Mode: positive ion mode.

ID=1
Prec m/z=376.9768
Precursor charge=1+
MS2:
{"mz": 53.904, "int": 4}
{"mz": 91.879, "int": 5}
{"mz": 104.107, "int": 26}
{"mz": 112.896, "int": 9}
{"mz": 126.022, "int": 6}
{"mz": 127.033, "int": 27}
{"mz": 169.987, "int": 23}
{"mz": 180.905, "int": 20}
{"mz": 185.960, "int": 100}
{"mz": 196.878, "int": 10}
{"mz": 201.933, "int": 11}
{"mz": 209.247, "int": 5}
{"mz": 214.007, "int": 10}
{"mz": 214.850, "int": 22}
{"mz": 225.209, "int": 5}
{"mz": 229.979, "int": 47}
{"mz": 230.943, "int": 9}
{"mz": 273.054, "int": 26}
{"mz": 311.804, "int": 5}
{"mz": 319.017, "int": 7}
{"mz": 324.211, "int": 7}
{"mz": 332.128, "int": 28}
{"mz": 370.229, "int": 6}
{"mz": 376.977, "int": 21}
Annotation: Likely inorganic or metal-containing ion. RT 16 s.

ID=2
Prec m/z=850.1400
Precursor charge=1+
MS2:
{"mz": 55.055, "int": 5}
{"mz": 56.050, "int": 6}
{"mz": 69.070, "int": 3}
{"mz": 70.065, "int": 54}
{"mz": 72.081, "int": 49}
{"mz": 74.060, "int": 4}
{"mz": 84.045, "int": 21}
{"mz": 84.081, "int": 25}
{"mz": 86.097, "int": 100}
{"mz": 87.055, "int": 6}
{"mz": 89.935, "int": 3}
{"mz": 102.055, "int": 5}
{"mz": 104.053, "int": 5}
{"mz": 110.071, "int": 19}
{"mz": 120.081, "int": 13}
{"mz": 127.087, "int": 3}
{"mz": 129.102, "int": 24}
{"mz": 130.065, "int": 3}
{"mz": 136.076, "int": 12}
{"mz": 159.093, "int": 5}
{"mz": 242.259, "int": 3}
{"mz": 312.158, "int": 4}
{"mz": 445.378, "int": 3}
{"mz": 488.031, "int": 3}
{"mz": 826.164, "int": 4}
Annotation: Low-mass fragments fit 136.076 C8H10NO+, 129.102 C6H13N2O+, 120.081 C8H10N+, 110.071 C5H8N3+, 87.055 C3H7N2O+, 86.097 C5H12N+, 84.081 C5H10N+, 84.045 C4H6NO+, 72.081 C4H10N+, 70.065 C4H8N+, 56.050 C3H6N+. RT 323 s.

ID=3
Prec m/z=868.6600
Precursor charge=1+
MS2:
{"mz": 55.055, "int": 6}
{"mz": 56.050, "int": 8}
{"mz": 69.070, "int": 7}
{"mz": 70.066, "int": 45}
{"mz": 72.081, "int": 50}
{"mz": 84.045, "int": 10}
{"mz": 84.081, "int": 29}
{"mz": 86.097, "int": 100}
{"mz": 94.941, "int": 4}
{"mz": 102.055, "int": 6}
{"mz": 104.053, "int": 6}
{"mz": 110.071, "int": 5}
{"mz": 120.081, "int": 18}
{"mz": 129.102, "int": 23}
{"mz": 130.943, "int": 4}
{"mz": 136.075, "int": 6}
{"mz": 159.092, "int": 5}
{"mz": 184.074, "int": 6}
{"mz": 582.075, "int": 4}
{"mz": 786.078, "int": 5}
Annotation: Low-mass fragments fit 129.102 C6H13N2O+, 120.081 C8H10N+, 110.071 C5H8N3+, 102.055 C4H8NO2+, 86.097 C5H12N+, 84.081 C5H10N+, 84.045 C4H6NO+, 72.081 C4H10N+, 70.066 C4H8N+, 69.070 C5H9+, 56.050 C3H6N+, 55.055 C4H7+. RT 364 s.

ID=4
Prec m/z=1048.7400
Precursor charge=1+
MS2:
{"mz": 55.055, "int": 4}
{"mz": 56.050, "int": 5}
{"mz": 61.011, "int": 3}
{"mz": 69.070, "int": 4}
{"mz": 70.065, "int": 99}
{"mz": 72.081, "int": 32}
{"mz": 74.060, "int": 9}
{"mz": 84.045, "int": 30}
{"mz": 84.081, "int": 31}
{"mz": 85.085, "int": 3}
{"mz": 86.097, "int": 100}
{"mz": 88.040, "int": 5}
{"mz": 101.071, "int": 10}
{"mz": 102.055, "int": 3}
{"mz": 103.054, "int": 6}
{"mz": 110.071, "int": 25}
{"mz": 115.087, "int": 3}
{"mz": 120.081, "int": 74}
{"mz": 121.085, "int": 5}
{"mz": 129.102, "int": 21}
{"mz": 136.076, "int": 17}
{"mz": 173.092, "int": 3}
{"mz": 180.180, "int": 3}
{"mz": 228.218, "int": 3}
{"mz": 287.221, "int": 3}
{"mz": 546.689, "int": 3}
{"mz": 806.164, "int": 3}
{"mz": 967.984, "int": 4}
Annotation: Low-mass fragments fit 136.076 C8H10NO+, 129.102 C6H13N2O+, 120.081 C8H10N+, 110.071 C5H8N3+, 103.054 C8H7+, 101.071 C4H9N2O+, 86.097 C5H12N+, 84.081 C5H10N+, 84.045 C4H6NO+, 74.060 C3H8NO+, 72.081 C4H10N+, 70.065 C4H8N+, 56.050 C3H6N+. RT 274 s.

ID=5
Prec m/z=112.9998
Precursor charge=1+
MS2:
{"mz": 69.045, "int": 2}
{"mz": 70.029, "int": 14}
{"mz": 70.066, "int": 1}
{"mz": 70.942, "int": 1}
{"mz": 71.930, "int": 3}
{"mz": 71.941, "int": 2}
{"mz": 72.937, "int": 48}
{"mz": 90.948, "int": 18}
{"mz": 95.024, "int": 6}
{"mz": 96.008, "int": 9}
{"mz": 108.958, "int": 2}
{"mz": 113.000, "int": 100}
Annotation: CH6O4P+; most likely CH5O4P as [M+H]+. No structure assigned. RT 21 s.

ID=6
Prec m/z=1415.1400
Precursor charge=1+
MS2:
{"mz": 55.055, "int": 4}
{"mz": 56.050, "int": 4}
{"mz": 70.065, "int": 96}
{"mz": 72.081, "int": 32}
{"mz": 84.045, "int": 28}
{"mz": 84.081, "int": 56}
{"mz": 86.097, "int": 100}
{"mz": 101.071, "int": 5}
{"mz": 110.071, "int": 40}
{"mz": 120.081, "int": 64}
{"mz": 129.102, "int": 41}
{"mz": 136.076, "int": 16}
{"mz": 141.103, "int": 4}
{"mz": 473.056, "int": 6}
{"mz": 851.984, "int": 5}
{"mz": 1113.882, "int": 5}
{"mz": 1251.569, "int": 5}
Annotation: Low-mass fragments fit 136.076 C8H10NO+, 129.102 C6H13N2O+, 120.081 C8H10N+, 110.071 C5H8N3+, 101.071 C4H9N2O+, 86.097 C5H12N+, 84.081 C5H10N+, 84.045 C4H6NO+, 72.081 C4H10N+, 70.065 C4H8N+. RT 283 s.

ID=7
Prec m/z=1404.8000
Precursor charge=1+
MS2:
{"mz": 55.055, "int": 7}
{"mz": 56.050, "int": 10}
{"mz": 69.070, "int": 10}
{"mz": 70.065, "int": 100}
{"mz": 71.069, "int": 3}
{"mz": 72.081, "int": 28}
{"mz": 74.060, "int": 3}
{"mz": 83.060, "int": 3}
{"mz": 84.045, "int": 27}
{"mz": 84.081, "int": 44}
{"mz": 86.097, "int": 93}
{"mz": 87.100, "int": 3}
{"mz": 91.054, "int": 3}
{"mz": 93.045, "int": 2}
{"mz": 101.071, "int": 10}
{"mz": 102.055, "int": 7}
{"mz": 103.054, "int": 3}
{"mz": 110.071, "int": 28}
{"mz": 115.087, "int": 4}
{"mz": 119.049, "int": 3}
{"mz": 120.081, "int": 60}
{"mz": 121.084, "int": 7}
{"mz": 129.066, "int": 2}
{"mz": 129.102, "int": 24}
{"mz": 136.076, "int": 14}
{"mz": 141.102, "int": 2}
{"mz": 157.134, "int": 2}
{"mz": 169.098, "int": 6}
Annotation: Low-mass fragments fit 136.076 C8H10NO+, 129.102 C6H13N2O+, 120.081 C8H10N+, 110.071 C5H8N3+, 102.055 C4H8NO2+, 101.071 C4H9N2O+, 86.097 C5H12N+, 84.081 C5H10N+, 84.045 C4H6NO+, 72.081 C4H10N+, 70.065 C4H8N+, 69.070 C5H9+, 56.050 C3H6N+, 55.055 C4H7+. RT 273 s.

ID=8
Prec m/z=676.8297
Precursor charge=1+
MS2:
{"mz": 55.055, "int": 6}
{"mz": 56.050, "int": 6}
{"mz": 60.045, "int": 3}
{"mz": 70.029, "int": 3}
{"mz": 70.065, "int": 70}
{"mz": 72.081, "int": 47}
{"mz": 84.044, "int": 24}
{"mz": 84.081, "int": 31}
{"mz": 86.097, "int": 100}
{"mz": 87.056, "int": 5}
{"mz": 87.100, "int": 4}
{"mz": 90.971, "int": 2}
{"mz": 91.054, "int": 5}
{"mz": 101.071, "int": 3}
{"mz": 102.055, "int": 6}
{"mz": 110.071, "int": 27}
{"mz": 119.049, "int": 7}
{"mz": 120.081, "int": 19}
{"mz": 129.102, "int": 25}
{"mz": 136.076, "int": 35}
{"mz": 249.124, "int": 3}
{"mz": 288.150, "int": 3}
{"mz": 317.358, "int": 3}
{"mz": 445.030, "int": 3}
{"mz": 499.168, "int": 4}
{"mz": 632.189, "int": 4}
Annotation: Low-mass fragments fit 136.076 C8H10NO+, 120.081 C8H10N+, 110.071 C5H8N3+, 102.055 C4H8NO2+, 91.054 C7H7+, 87.056 C3H7N2O+, 86.097 C5H12N+, 84.081 C5H10N+, 84.044 C4H6NO+, 72.081 C4H10N+, 70.065 C4H8N+, 56.050 C3H6N+, 55.055 C4H7+. RT 266 s.

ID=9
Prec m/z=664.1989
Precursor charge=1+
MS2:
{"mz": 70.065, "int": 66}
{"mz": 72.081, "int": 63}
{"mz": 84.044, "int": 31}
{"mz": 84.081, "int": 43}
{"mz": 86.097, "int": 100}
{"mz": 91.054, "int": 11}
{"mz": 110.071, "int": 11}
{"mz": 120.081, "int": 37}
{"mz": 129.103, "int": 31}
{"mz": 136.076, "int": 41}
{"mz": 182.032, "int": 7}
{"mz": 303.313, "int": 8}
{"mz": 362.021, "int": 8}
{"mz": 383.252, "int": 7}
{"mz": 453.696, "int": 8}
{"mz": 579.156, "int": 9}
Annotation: Low-mass fragments fit 136.076 C8H10NO+, 129.103 C6H13N2O+, 120.081 C8H10N+, 110.071 C5H8N3+, 91.054 C7H7+, 86.097 C5H12N+, 84.081 C5H10N+, 84.044 C4H6NO+, 72.081 C4H10N+, 70.065 C4H8N+. RT 263 s.

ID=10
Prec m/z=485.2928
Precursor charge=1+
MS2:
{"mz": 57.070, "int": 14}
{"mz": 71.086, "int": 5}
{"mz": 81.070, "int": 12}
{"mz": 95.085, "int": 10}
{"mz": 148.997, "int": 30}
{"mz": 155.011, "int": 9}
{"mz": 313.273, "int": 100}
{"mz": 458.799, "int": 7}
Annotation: Low-mass fragments fit 95.085 C7H11+, 81.070 C6H9+, 71.086 C5H11+, 57.070 C4H9+. RT 454 s.

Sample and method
Species: Mus musculus
Mass spectrometer: Q Exactive
Preparation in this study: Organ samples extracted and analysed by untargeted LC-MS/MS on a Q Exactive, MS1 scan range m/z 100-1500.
Sex: female
Material: lung
Title: ABX 3D Mouse Plates 22-28
